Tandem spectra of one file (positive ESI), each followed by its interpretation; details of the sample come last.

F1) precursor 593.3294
67.0546 520 C5H7+
69.0704 221 C5H9+
71.0858 240 C5H11+
81.0701 597 C6H9+
83.0859 333 C6H11+
93.0700 365 C7H9+
95.0857 578 C7H11+
97.1012 338 C7H13+
105.0700 273 C8H9+
107.0856 381 C8H11+
109.1012 774 C8H13+
119.0854 234 C9H11+
121.1013 297 C9H13+
125.0963 360 C8H13O+
127.1118 257 C8H15O+
133.1012 366 C10H13+
151.1118 266 C10H15O+
189.1120 237 C9H17O4+
195.0994 288 C9H16NaO3+
211.1485 229 C16H19+
253.1951 400 C19H25+
593.3262 999 C30H50NaO10+ precursor
Interpretation: Ion formula probably C30H50NaO10+. RT 5.2 min.

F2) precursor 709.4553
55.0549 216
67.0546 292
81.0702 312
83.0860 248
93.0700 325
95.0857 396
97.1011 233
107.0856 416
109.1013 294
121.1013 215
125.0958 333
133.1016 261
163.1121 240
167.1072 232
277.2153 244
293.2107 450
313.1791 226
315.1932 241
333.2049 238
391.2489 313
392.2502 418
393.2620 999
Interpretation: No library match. No formula scored well. Small ions: 133.1016 C10H13+, 121.1013 C9H13+, 109.1013 C8H13+, 107.0856 C8H11+, 97.1011 C7H13+, 95.0857 C7H11+, 93.0700 C7H9+, 83.0860 C6H11+, 81.0702 C6H9+, 67.0546 C5H7+, 55.0549 C4H7+. RT 5.1 min.

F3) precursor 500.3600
67.0546 110 C5H7+
71.0859 102 C5H11+
81.0701 127 C6H9+
83.0857 85 C6H11+
93.0700 106 C7H9+
95.0492 127 C6H7O+
95.0856 130 C7H11+
97.1013 78 C7H13+
99.0805 95 C6H11O+
107.0856 94 C8H11+
109.1012 132 C8H13+
121.1012 82 C9H13+
125.0961 103 C8H13O+
139.1117 75 C9H15O+
151.1119 318 C10H15O+
163.1119 92 C11H15O+
177.1276 75 C12H17O+
223.1328 124 C13H19O3+
275.2003 132
277.2159 107 C18H29O2+
293.2107 999 C18H29O3+
294.2140 227
Interpretation: Ion formula probably C27H50NO7+. (p = 0.58). RT 5.1 min.

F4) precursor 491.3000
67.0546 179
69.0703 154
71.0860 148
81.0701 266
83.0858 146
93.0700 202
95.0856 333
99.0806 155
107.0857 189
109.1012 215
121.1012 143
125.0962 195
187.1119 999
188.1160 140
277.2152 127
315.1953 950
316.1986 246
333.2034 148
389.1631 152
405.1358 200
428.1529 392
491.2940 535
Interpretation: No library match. No formula scored well. Small ions: 121.1012 C9H13+, 109.1012 C8H13+, 107.0857 C8H11+, 95.0856 C7H11+, 93.0700 C7H9+, 83.0858 C6H11+, 81.0701 C6H9+, 71.0860 C5H11+, 69.0703 C5H9+, 67.0546 C5H7+. RT 5.1 min.

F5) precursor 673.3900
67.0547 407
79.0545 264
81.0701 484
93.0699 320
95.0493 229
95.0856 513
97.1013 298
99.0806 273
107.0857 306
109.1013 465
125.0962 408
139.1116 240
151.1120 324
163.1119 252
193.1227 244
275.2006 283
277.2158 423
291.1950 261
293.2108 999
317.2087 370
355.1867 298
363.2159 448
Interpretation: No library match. No formula scored well. Small ions: 109.1013 C8H13+, 107.0857 C8H11+, 97.1013 C7H13+, 95.0856 C7H11+, 93.0699 C7H9+, 81.0701 C6H9+, 79.0545 C6H7+, 67.0547 C5H7+. RT 5.2 min.

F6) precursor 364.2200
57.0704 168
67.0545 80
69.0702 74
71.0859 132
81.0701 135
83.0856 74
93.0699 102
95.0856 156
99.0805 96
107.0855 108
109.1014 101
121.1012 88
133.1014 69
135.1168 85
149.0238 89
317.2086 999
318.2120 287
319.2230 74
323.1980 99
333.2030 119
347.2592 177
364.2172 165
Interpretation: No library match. No formula scored well. Small ions: 135.1168 C10H15+, 133.1014 C10H13+, 121.1012 C9H13+, 109.1014 C8H13+, 107.0855 C8H11+, 95.0856 C7H11+, 93.0699 C7H9+, 83.0856 C6H11+, 81.0701 C6H9+, 71.0859 C5H11+, 69.0702 C5H9+, 67.0545 C5H7+, 57.0704 C4H9+. RT 5.2 min.

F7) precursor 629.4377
67.0546 60 C5H7+
71.0859 50 C5H11+
81.0701 80 C6H9+
83.0857 39
93.0700 60 C7H9+
95.0855 89 C7H11+
107.0856 69 C8H11+
109.1012 72 C8H13+
121.1012 54 C9H13+
125.0963 40 C8H13O+
133.1012 52 C10H13+
135.1168 40
151.1119 47 C10H15O+
163.1121 41 C11H15O+
277.2162 87 C18H29O2+
293.2100 79
301.2157 50
315.1955 69 C20H27O3+
317.2087 344 C18H30NaO3+
318.2130 65
335.2191 999 C18H32NaO4+
336.2226 200
Interpretation: Ion formula probably C36H62NaO7+. (p = 0.56). RT 5.3 min.

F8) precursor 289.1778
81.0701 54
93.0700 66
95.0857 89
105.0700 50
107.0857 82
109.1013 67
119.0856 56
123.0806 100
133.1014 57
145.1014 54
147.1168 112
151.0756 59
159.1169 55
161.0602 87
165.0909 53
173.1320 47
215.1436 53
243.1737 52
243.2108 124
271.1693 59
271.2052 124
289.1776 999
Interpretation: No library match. No formula scored well. Precursor loses CH2O2 to 243.1737. Small ions: 173.1320 C13H17+, 147.1168 C11H15+, 133.1014 C10H13+, 119.0856 C9H11+, 109.1013 C8H13+, 107.0857 C8H11+, 105.0700 C8H9+, 95.0857 C7H11+, 93.0700 C7H9+, 81.0701 C6H9+. RT 5.1 min.

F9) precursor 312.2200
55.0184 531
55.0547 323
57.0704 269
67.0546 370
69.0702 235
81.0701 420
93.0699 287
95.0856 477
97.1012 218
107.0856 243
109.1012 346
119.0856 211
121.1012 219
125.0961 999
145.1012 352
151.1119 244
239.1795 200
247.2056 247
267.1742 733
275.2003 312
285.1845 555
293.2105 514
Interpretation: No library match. No formula scored well. Small ions: 121.1012 C9H13+, 119.0856 C9H11+, 109.1012 C8H13+, 107.0856 C8H11+, 97.1012 C7H13+, 95.0856 C7H11+, 93.0699 C7H9+, 81.0701 C6H9+, 69.0702 C5H9+, 67.0546 C5H7+, 57.0704 C4H9+, 55.0547 C4H7+, 55.0184 C3H3O+. RT 5.1 min.

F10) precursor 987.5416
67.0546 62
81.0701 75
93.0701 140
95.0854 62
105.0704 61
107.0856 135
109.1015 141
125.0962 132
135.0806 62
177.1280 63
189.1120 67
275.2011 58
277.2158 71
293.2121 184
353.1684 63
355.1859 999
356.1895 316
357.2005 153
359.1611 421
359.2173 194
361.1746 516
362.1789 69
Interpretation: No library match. No formula scored well. Small ions: 109.1015 C8H13+, 107.0856 C8H11+, 105.0704 C8H9+, 95.0854 C7H11+, 93.0701 C7H9+, 81.0701 C6H9+, 67.0546 C5H7+. RT 5.1 min.

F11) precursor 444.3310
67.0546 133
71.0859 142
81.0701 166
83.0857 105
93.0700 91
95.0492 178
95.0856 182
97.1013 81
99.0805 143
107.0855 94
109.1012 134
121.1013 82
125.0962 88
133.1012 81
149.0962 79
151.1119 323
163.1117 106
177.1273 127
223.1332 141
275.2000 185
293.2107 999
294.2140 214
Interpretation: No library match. No formula scored well. Small ions: 133.1012 C10H13+, 121.1013 C9H13+, 109.1012 C8H13+, 107.0855 C8H11+, 97.1013 C7H13+, 95.0856 C7H11+, 93.0700 C7H9+, 83.0857 C6H11+, 81.0701 C6H9+, 71.0859 C5H11+, 67.0546 C5H7+. RT 5.2 min.

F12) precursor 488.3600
67.0546 381 C5H7+
69.0702 258 C5H9+
71.0859 321 C5H11+
81.0701 517 C6H9+
83.0857 335 C6H11+
93.0700 422 C7H9+
95.0856 966 C7H11+
97.1013 430 C7H13+
99.0805 351 C6H11O+
107.0856 364 C8H11+
109.1013 351 C8H13+
113.0961 300 C7H13O+
121.1012 265 C9H13+
123.0806 296 C8H11O+
125.0962 559 C8H13O+
133.1013 262 C10H13+
147.1169 242 C11H15+
151.1119 302 C10H15O+
161.1327 280 C12H17+
189.1123 504 C9H17O4+
277.2159 999
295.2262 292 C18H31O3+
Interpretation: Ion formula probably C26H50NO7+. This scan alone may not settle the call. (p = 0.73). RT 5.2 min.

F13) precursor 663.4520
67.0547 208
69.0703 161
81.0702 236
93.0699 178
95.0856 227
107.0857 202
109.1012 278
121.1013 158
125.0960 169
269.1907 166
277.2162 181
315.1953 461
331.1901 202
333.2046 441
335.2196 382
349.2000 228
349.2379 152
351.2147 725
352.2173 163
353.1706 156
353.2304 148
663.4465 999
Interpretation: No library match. No formula scored well. Small ions: 121.1013 C9H13+, 109.1012 C8H13+, 107.0857 C8H11+, 95.0856 C7H11+, 93.0699 C7H9+, 81.0702 C6H9+, 69.0703 C5H9+, 67.0547 C5H7+. RT 5.1 min.

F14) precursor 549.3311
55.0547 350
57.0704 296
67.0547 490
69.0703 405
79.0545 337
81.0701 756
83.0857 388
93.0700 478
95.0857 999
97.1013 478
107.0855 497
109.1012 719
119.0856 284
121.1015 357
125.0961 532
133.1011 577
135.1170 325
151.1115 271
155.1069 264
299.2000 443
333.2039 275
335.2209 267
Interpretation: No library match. Formula candidates: C33H45N2O5+ 0.13. Small ions: 135.1170 C10H15+, 133.1011 C10H13+, 121.1015 C9H13+, 119.0856 C9H11+, 109.1012 C8H13+, 107.0855 C8H11+, 97.1013 C7H13+, 95.0857 C7H11+, 93.0700 C7H9+, 83.0857 C6H11+, 81.0701 C6H9+, 79.0545 C6H7+, 69.0703 C5H9+, 67.0547 C5H7+, 57.0704 C4H9+, 55.0547 C4H7+. RT 5.2 min.

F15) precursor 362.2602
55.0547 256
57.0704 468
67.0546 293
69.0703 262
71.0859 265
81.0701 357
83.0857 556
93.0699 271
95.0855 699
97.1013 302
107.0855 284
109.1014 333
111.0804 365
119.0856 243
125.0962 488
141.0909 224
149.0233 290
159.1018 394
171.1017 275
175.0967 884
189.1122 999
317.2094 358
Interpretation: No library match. No formula scored well. Small ions: 119.0856 C9H11+, 109.1014 C8H13+, 107.0855 C8H11+, 97.1013 C7H13+, 95.0855 C7H11+, 93.0699 C7H9+, 83.0857 C6H11+, 81.0701 C6H9+, 71.0859 C5H11+, 69.0703 C5H9+, 67.0546 C5H7+, 57.0704 C4H9+, 55.0547 C4H7+. RT 5.1 min.

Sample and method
Instrument: Q Exactive
Study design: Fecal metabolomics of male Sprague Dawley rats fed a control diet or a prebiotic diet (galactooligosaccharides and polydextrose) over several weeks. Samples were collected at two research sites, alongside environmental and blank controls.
Run type: medium control
Material: bedding
Study: ONR RatStudy
Tags: Sleep Deprivation
Repository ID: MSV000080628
